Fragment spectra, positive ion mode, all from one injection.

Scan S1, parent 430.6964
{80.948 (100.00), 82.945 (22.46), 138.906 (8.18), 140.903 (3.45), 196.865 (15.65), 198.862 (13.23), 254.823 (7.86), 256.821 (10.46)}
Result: Likely inorganic or metal-containing ion. Confidence 0.80. RT = 38 s

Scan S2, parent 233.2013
{80.948 (9.89), 84.081 (36.13) C5H10N+, 86.097 (95.17) C5H12N+, 96.922 (3.37), 120.066 (6.90), 148.076 (3.71), 150.128 (4.37) C10H16N+, 164.920 (8.84), 188.107 (4.57), 209.956 (3.46), 215.118 (3.47), 215.140 (4.47), 233.201 (100.00) C15H25N2+ precursor}
Result: Ion C15H25N2+, likely [M+H]+ of C15H24N2; structure open. Confidence 0.73. RT = 50 s

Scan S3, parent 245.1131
{80.948 (7.77), 82.945 (3.88), 128.019 (4.91), 137.071 (2.58) C7H9N2O+, 150.079 (1.29), 151.087 (1.29) C8H11N2O+, 184.084 (1.30), 186.100 (22.45), 197.092 (1.39) C9H13N2O3+, 198.926 (6.95), 199.108 (1.97) C9H15N2O3+, 209.092 (4.66) C10H13N2O3+, 216.936 (4.45), 221.942 (5.51), 227.102 (1.51) C10H15N2O4+, 230.089 (15.37) C9H14N2O5+•, 239.952 (1.05), 245.113 (100.00) C10H17N2O5+ precursor}
Result: [M+H]+ of C10H16N2O5, probably Palythine, COC1=C(NCC(=O)O)CC(O)(CO)CC1=N. Confidence 0.75. RT = 39 s.
Chance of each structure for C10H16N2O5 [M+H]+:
Palythine, COC1=C(NCC(=O)O)CC(O)(CO)CC1=N (75%)
not listed (25%)

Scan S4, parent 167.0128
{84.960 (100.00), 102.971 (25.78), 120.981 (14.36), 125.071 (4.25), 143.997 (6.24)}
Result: Likely inorganic or metal-containing ion. Confidence 0.80. RT = 53 s

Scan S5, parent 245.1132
{80.948 (7.68), 82.945 (2.85), 84.081 (3.12) C5H10N+, 137.071 (3.38) C7H9N2O+, 150.078 (1.49), 151.087 (1.45) C8H11N2O+, 180.983 (1.57), 181.097 (1.63) C9H13N2O2+, 184.979 (3.45), 186.100 (22.85), 198.926 (2.49), 199.108 (2.34) C9H15N2O3+, 209.093 (3.96) C10H13N2O3+, 212.095 (3.03), 216.937 (1.55), 227.118 (2.33), 230.090 (15.47) C9H14N2O5+•, 245.113 (100.00) C10H17N2O5+ precursor}
Result: [M+H]+ of C10H16N2O5, probably palythine, COC1C(=N)CC(O)(CO)CC1=NCC(=O)O. Confidence 0.80. RT = 52 s.
Chance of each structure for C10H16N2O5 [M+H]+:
palythine, COC1C(=N)CC(O)(CO)CC1=NCC(=O)O (80%)
not listed (20%)

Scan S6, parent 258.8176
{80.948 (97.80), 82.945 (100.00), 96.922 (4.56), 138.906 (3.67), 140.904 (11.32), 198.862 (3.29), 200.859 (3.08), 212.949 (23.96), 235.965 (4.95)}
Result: Likely inorganic or metal-containing ion. Confidence 0.80. RT = 38 s

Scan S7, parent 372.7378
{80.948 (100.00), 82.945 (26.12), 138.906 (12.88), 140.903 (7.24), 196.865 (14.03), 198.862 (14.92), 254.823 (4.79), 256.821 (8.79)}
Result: Likely inorganic or metal-containing ion. Confidence 0.80. RT = 37 s

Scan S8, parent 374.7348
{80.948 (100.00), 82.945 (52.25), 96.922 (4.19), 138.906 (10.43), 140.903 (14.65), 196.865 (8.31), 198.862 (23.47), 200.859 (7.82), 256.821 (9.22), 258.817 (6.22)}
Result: Likely inorganic or metal-containing ion. Confidence 0.80. RT = 47 s

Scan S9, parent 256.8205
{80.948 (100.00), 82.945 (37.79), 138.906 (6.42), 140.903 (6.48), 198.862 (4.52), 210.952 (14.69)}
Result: Likely inorganic or metal-containing ion. Confidence 0.80. RT = 37 s

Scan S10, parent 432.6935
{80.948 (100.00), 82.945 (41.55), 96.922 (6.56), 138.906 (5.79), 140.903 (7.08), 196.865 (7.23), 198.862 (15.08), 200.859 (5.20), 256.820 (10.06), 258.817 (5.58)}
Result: Likely inorganic or metal-containing ion. Confidence 0.80. RT = 39 s

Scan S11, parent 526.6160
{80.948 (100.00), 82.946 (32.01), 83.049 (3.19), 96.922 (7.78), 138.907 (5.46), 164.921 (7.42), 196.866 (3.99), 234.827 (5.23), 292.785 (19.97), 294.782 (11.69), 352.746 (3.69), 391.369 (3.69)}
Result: Likely inorganic or metal-containing ion. Confidence 0.80. RT = 48 s

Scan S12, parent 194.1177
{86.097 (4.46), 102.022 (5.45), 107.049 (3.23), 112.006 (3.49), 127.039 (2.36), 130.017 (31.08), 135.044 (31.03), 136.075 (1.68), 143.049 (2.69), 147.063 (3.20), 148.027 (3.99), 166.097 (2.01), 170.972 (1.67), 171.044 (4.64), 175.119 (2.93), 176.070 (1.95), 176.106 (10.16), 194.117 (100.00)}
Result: Best ion formula, uncertain: C11H16NO2+. RT = 51 s

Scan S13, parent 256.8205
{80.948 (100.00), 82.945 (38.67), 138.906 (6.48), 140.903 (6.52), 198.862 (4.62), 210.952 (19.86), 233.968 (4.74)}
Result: Likely inorganic or metal-containing ion. Confidence 0.80. RT = 44 s

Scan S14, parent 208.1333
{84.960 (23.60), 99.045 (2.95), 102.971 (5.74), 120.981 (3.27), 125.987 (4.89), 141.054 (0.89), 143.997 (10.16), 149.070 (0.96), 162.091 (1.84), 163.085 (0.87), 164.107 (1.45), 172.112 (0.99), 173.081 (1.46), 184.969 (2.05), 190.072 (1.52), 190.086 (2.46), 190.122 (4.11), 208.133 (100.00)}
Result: Best ion formula, uncertain: C12H18NO2+. This spectrum alone may not be enough to confirm it. RT = 51 s

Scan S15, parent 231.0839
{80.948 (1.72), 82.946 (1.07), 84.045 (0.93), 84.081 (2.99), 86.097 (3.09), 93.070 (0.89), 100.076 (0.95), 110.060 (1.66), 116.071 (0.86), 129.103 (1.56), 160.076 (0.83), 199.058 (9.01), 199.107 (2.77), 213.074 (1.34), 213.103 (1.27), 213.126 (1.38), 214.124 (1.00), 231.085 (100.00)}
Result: Mass differences fit H2O to 213.074, CH4O to 199.058. Fragments with one fitting formula: 110.060 C6H8NO+, 100.076 C5H10NO+, 93.070 C7H9+, 84.081 C5H10N+, 84.045 C4H6NO+. Commonly read as 84.081 (lysine or pipecolate immonium), though other structures fit. Formula: undetermined. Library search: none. RT = 49 s

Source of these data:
Source given for the study: environmental samples
Instrument: Q Exactive
Preparation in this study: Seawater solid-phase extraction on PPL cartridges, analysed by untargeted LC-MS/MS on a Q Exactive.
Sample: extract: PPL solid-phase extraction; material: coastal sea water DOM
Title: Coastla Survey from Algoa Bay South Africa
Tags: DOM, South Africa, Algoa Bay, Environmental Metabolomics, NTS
